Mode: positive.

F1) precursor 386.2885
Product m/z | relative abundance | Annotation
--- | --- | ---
67.054 | 4 | C5H7+
81.071 | 14 | C6H9+
83.086 | 8 | C6H11+
85.029 | 6 | C4H5O2+
95.086 | 58 | C7H11+
96.089 | 4 | 
97.102 | 8 | C7H13+
105.070 | 5 | C8H9+
109.101 | 52 | C8H13+
110.104 | 3 | 
123.117 | 18 | C9H15+
144.101 | 16 | C7H14NO2+
145.049 | 3 | C6H9O4+
165.163 | 28 | C12H21+
183.174 | 36 | C12H23O+
184.177 | 5 | 
327.216 | 3 | C18H31O5+ loss of C3H9N
386.289 | 100 | C21H40NO5+ precursor
Annotation?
C21H40NO5+; most likely C21H39NO5 as [M+H]+. No structure assigned. (p = 0.85). Retention time: 5.5 min.

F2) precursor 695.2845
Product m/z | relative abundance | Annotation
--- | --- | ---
135.080 | 2 | 
169.100 | 4 | 
253.159 | 23 | 
254.159 | 6 | 
313.177 | 4 | C18H26NaO3+
335.159 | 2 | C20H24NaO3+
351.213 | 3 | 
379.206 | 3 | 
395.182 | 4 | C22H28NaO5+
455.201 | 6 | 
515.223 | 10 | C26H36NaO9+
575.244 | 18 | C28H40NaO11+
576.247 | 6 | 
635.265 | 41 | C30H44NaO13+ loss of C2H4O2
636.270 | 15 | 
637.266 | 4 | 
693.354 | 3 | 
695.286 | 100 | C32H48NaO15+ precursor
What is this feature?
Tentative composition C32H48NaO15+. (p = 0.58). Retention time: 5.5 min.

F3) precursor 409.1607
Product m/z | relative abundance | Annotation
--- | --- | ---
97.064 | 3 | 
99.044 | 3 | C5H7O2+
105.032 | 3 | 
107.087 | 4 | C8H11+
133.100 | 3 | 
149.025 | 9 | C8H5O3+
149.095 | 5 | 
151.076 | 3 | C9H11O2+
163.112 | 3 | 
177.093 | 3 | C11H13O2+
197.016 | 4 | 
215.024 | 5 | 
247.131 | 3 | C13H20NaO3+
333.169 | 5 | 
407.232 | 8 | 
409.160 | 100 | C22H26NaO6+ precursor
What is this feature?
Tentative composition C22H26NaO6+. This scan alone may not settle the call. (p = 0.72). Retention time: 5.4 min.
Candidates for C22H26O6 [M+Na]+, with the chance of each: Cc1cccc(C2OC3COC(c4cccc(C)c4)OC3C(C(O)CO)O2)c1 0.12; other 0.88

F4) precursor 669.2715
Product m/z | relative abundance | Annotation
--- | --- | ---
95.050 | 3 | C6H7O+
169.101 | 12 | 
185.134 | 3 | C14H17+
209.131 | 3 | 
227.143 | 24 | 
228.145 | 5 | 
287.164 | 9 | 
309.144 | 4 | C18H22NaO3+
369.168 | 6 | C20H26NaO5+
429.185 | 11 | 
489.208 | 16 | C24H34NaO9+
490.210 | 4 | 
549.230 | 29 | 
550.235 | 10 | 
609.250 | 57 | C28H42NaO13+ loss of C2H4O2
610.253 | 21 | 
611.255 | 3 | 
669.272 | 100 | C30H46NaO15+ precursor
Which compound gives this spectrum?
Tentative composition C30H46NaO15+. This scan alone may not settle the call. (p = 0.73). Retention time: 5.3 min.

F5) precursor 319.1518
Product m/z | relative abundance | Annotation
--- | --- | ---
93.073 | 4 | 
103.054 | 3 | 
105.036 | 4 | 
106.038 | 5 | 
107.090 | 3 | 
121.066 | 16 | C8H9O+
122.070 | 4 | 
149.059 | 11 | 
150.061 | 5 | 
151.068 | 3 | 
197.014 | 4 | 
197.114 | 23 | C9H18NaO3+
198.121 | 3 | 
201.078 | 5 | C9H13O5+
202.085 | 9 | 
215.024 | 5 | 
272.160 | 4 | 
319.153 | 100 | C16H24NaO5+ precursor
Identity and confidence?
C16H24NaO5+; most likely C16H24O5 as [M+Na]+. No structure assigned. This scan alone may not settle the call. (p = 0.88). Retention time: 5.1 min.
Candidates for C16H24O5 [M+Na]+, with the chance of each: 2-[2-(2-propoxyethoxy)ethoxy]ethyl benzoate, CCCOCCOCCOCCOC(=O)c1ccccc1 (in silico) 0.11; 2-[2-(2-propan-2-yloxyethoxy)ethoxy]ethyl benzoate, CC(C)OCCOCCOCCOC(=O)c1ccccc1 0.10; other 0.79

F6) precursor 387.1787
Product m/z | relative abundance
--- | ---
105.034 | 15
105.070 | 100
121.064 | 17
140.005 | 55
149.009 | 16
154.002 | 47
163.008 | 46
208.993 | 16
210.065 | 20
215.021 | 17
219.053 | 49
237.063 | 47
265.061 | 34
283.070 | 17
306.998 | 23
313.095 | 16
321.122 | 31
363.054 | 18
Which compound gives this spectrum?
Tentative composition C22H27O6+. This scan alone may not settle the call. Some main peaks are unassigned, so the spectrum may be mixed. Retention time: 5.4 min.

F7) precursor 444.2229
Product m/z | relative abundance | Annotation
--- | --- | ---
105.034 | 22 | C7H5O+
125.096 | 10 | C8H13O+
133.102 | 6 | C10H13+
139.113 | 7 | C9H15O+
145.049 | 6 | C6H9O4+
149.060 | 100 | C9H9O2+
149.096 | 6 | C10H13O+
150.065 | 8 | 
159.064 | 8 | 
163.075 | 15 | C10H11O2+
209.118 | 5 | C12H17O3+
227.130 | 14 | C12H19O4+
233.078 | 21 | 
245.144 | 5 | 
253.144 | 8 | C14H21O4+
259.150 | 7 | 
333.094 | 9 | 
429.302 | 6 | 
Best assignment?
C21H34NO9+; most likely C21H30O9 as [M+NH4]+. No structure assigned. This scan alone may not settle the call. (p = 0.73). Retention time: 5.1 min.

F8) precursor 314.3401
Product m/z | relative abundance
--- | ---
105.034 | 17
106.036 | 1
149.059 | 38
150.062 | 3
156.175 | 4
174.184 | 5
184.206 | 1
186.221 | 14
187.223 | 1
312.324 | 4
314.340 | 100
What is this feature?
Tentative composition C20H44NO+. This scan alone may not settle the call. Retention time: 5.5 min.

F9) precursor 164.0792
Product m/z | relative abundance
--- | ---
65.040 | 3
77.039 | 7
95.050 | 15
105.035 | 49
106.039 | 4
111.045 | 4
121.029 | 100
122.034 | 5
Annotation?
The ion is C10H11O2+. The selected precursor is its M+1 isotope peak. (p = 0.97). Retention time: 5.1 min.

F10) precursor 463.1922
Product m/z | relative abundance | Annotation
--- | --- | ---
105.034 | 1 | C7H5O+
105.070 | 1 | 
107.085 | 1 | 
125.096 | 1 | 
149.061 | 1 | C9H9O2+
193.124 | 1 | 
233.076 | 4 | 
234.082 | 1 | 
251.131 | 1 | 
263.074 | 1 | 
271.115 | 1 | 
341.159 | 1 | 
347.055 | 1 | 
347.109 | 17 | C16H20NaO7+
348.113 | 3 | 
461.177 | 1 | 
461.255 | 2 | 
463.193 | 100 | C22H32NaO9+ precursor
What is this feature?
C22H32NaO9+; most likely C22H32O9 as [M+Na]+. No structure assigned. (p = 0.86). Retention time: 5.3 min.

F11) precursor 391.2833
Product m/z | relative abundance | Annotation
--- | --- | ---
93.070 | 10 | C7H9+
105.034 | 12 | C7H5O+
105.071 | 14 | C8H9+
107.085 | 9 | C8H11+
133.102 | 20 | C10H13+
145.100 | 15 | C11H13+
147.118 | 20 | C11H15+
149.058 | 21 | 
159.117 | 23 | C12H15+
161.132 | 11 | C12H17+
165.056 | 15 | C9H9O3+
189.126 | 10 | 
193.122 | 9 | C12H17O2+
207.138 | 13 | C13H19O2+
213.164 | 41 | C16H21+
215.023 | 12 | 
355.264 | 100 | C24H35O2+ loss of 2 H2O
356.267 | 28 | 
Which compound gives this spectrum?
The ion is C24H39O4+. This scan alone may not settle the call. (p = 0.93). Retention time: 5.2 min.

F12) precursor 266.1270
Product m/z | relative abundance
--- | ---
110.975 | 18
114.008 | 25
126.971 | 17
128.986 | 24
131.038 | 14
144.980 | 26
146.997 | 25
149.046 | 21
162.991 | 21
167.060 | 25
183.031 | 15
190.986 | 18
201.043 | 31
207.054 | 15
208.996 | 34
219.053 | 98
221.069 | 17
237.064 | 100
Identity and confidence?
Mass differences fit C2H7N to 221.069, C3H9N to 207.054. No confident formula. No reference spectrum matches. Retention time: 5.4 min.

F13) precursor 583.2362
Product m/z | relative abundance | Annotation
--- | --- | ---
117.069 | 4 | 
143.086 | 18 | C11H11+
159.117 | 8 | C12H15+
183.117 | 5 | 
201.128 | 29 | 
202.133 | 4 | 
261.150 | 5 | 
267.159 | 4 | 
283.131 | 6 | 
343.150 | 11 | C18H24NaO5+
403.174 | 21 | C20H28NaO7+
404.175 | 4 | 
463.194 | 39 | 
464.197 | 12 | 
523.216 | 68 | C24H36NaO11+ loss of C2H4O2
524.220 | 19 | 
581.367 | 8 | 
583.237 | 100 | C26H40NaO13+ precursor
What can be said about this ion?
Tentative composition C26H40NaO13+. (p = 0.58). Retention time: 5.1 min.

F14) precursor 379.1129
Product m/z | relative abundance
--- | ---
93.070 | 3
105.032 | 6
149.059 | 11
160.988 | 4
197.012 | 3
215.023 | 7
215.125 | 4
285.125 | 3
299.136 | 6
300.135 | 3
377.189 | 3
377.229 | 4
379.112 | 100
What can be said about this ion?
Tentative composition C20H20NaO6+. This scan alone may not settle the call. Retention time: 5.6 min.

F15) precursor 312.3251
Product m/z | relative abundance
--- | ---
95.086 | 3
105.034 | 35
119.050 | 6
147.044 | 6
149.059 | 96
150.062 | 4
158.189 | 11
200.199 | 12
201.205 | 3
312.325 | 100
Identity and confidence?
Tentative composition C20H42NO+. The call may need more than this one scan. Retention time: 5.5 min.

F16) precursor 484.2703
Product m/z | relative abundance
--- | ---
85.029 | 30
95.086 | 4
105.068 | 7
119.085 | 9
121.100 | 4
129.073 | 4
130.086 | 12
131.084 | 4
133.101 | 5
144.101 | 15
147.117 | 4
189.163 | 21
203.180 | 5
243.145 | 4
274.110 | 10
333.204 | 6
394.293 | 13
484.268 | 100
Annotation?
Small ions: 85.029 C4H5O2+. No confident formula. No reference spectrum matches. Retention time: 5.6 min.

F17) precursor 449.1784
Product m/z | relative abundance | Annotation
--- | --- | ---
125.097 | 2 | C8H13O+
139.112 | 2 | C9H15O+
149.061 | 1 | C9H9O2+
171.105 | 1 | 
189.113 | 1 | C9H17O4+
203.128 | 3 | C10H19O4+
215.019 | 2 | 
227.130 | 2 | C12H19O4+
233.079 | 3 | C11H14NaO4+
241.147 | 3 | C13H21O4+
245.138 | 4 | 
259.154 | 4 | 
261.111 | 2 | 
333.095 | 26 | C15H18NaO7+
334.097 | 5 | 
447.236 | 2 | 
447.271 | 2 | 
449.179 | 100 | C21H30NaO9+ precursor
Which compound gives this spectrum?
Tentative composition C21H30NaO9+. This scan alone may not settle the call. (p = 0.84). Retention time: 5.1 min.

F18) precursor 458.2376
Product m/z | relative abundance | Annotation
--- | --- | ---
95.085 | 4 | C7H11+
105.033 | 26 | C7H5O+
107.086 | 6 | C8H11+
115.041 | 5 | C5H7O3+
125.095 | 5 | C8H13O+
149.060 | 100 | C9H9O2+
150.065 | 11 | 
159.066 | 5 | C7H11O4+
163.075 | 27 | C10H11O2+
167.106 | 4 | C10H15O2+
173.082 | 6 | C8H13O4+
215.024 | 6 | 
227.126 | 7 | 
233.077 | 6 | 
245.138 | 5 | C12H21O5+
253.142 | 4 | C14H21O4+
261.109 | 4 | 
347.108 | 10 | 
What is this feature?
C22H36NO9+; most likely C22H32O9 as [M+NH4]+. No structure assigned. This scan alone may not settle the call. (p = 0.83). Retention time: 5.4 min.

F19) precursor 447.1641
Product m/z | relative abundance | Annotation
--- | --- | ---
105.034 | 17 | C7H5O+
125.096 | 4 | 
149.024 | 31 | C8H5O3+
149.060 | 100 | C9H9O2+
150.064 | 10 | 
163.076 | 4 | C10H11O2+
193.087 | 5 | C11H13O3+
203.130 | 3 | 
227.126 | 5 | C12H19O4+
229.068 | 3 | 
241.144 | 4 | 
245.137 | 3 | 
327.144 | 6 | C16H23O7+
337.025 | 7 | 
393.086 | 5 | 
Best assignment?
Tentative composition C23H27O9+. (p = 0.90). Retention time: 5.1 min.
Candidates for C23H26O9 [M+H]+, with the chance of each: O=C(OCCOCCOCCOCCOC(=O)c1ccccc1C(=O)O)c1ccccc1 (in silico) 0.13; O=C(OCCOCCOC(=O)c1ccccc1C(=O)OCCOCCO)c1ccccc1 (in silico) 0.06; other 0.81

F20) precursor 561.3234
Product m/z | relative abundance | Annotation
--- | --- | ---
125.096 | 58 | C8H13O+
157.085 | 27 | C8H13O3+
171.100 | 31 | C9H15O3+
175.095 | 36 | 
189.111 | 81 | C9H17O4+
213.111 | 59 | C11H17O4+
227.127 | 100 | C12H19O4+
245.137 | 40 | C12H21O5+
261.108 | 31 | 
307.093 | 64 | 
355.211 | 34 | C19H31O6+
373.223 | 48 | C19H33O7+
387.233 | 25 | 
397.219 | 22 | C21H33O7+
401.211 | 20 | 
525.302 | 27 | C28H45O9+ loss of 2 H2O
543.318 | 27 | C28H47O10+ loss of H2O
559.321 | 78 | 
What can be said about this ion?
Tentative composition C28H49O11+. Retention time: 5.6 min.

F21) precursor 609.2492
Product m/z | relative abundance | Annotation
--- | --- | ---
143.085 | 9 | 
147.081 | 3 | C10H11O+
169.101 | 3 | 
227.143 | 24 | 
228.146 | 5 | 
287.162 | 4 | C16H24NaO3+
309.143 | 8 | 
369.166 | 9 | C20H26NaO5+
387.171 | 3 | C18H27O9+
429.189 | 11 | C22H30NaO7+
430.190 | 3 | 
489.209 | 29 | 
490.209 | 7 | 
549.228 | 58 | C26H38NaO11+ loss of C2H4O2
550.230 | 23 | 
551.235 | 4 | 
607.367 | 3 | 
609.250 | 100 | C28H42NaO13+ precursor
What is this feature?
C28H42NaO13+; most likely C28H42O13 as [M+Na]+. No structure assigned. This scan alone may not settle the call. (p = 0.90). Retention time: 5.3 min.

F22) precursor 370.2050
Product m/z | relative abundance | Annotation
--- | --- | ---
107.087 | 17 | C8H11+
119.086 | 16 | C9H11+
132.012 | 11 | C4H6NO2S+
145.102 | 24 | C11H13+
147.117 | 13 | C11H15+
159.115 | 15 | 
161.134 | 11 | C12H17+
171.118 | 11 | C13H15+
199.148 | 17 | C15H19+
213.162 | 22 | C16H21+
227.180 | 13 | C17H23+
239.181 | 22 | C18H23+
245.154 | 19 | C16H21O2+
247.168 | 11 | C16H23O2+
254.201 | 21 | 
273.186 | 12 | C18H25O2+ loss of CH7NO2S
355.262 | 100 | 
356.261 | 14 | 
Which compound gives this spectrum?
C19H32NO4S+; most likely C19H31NO4S as [M+H]+. No structure assigned. This scan alone may not settle the call. (p = 0.88). Retention time: 5.2 min.

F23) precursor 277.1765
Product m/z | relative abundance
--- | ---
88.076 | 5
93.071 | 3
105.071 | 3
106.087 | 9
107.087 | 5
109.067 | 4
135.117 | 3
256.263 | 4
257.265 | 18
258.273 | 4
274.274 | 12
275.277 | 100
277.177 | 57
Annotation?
The ion is C15H26NaO3+. Some main peaks are unassigned, so the spectrum may be mixed. Retention time: 5.3 min.

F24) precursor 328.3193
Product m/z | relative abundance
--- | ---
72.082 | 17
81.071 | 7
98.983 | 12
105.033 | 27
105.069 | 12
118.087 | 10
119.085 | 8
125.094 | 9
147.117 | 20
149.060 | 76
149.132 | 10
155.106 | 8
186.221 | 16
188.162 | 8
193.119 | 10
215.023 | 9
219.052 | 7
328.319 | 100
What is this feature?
The ion is C20H42NO2+. This scan alone may not settle the call. Retention time: 5.5 min.

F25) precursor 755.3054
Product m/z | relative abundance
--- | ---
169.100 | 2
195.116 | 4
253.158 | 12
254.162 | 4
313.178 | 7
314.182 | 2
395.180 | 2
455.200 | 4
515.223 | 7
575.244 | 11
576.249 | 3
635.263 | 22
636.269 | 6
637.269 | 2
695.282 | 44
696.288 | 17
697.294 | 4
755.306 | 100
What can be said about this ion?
Mass differences fit C2H4O2 to 695.282, C6H12O6 to 575.244. No confident formula. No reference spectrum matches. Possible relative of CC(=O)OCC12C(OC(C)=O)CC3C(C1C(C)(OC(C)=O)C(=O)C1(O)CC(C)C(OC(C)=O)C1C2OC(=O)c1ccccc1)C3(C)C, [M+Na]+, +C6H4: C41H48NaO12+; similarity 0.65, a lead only. Retention time: 5.5 min.

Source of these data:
Organism: Homo sapiens
MS platform: maXis
Study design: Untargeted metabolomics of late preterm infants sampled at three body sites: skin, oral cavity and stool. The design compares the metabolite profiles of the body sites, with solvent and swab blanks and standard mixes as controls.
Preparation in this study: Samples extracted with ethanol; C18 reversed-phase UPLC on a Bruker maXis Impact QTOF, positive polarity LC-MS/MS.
Material: feces
Method: C18 RP-UPLC maXis Impact positive mode
Clinical group: healthy late preterm infant
Keywords: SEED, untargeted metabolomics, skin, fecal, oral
